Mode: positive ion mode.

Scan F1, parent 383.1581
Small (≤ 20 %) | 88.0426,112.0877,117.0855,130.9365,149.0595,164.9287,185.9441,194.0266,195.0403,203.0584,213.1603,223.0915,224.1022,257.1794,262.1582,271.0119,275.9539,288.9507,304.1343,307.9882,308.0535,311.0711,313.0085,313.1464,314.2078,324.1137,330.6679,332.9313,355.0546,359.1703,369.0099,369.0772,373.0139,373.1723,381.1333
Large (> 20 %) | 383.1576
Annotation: Composition C19H24N2NaO5+; not identified further. Another ion of the same compound would help confirm this. tR 3.8 min.

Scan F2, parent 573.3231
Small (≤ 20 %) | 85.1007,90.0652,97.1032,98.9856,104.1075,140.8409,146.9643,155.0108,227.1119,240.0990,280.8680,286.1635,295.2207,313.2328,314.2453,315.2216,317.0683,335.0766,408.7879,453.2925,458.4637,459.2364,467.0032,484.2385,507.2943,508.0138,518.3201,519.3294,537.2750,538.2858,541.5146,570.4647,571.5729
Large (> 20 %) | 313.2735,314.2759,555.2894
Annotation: By mass alone: 104.1075 C5H14NO+, 85.1007 C6H13+. tR 6.2 min.

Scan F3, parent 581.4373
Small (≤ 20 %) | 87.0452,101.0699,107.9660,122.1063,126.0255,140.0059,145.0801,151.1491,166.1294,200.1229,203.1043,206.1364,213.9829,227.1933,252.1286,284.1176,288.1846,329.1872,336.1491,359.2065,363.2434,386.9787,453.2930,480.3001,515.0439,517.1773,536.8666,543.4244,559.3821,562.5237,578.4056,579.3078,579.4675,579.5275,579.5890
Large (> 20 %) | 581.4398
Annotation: Best ion formula, uncertain: C32H62NaO7+. Another ion of the same compound would help confirm this. tR 9.1 min.

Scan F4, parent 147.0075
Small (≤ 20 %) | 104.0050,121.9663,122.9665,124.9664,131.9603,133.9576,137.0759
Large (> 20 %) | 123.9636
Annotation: Reads as inorganic or metal-containing ion. Confidence 0.80. tR 10.3 min.

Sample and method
Organism: Homo sapiens
MS platform: impact
Extract: ethanol-water (9:1)
Method: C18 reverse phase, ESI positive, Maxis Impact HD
Clinical group: healthy
Time: day 2
Material: feces
Study: Malawi Legume Study
Keywords: Stool, metabolomics
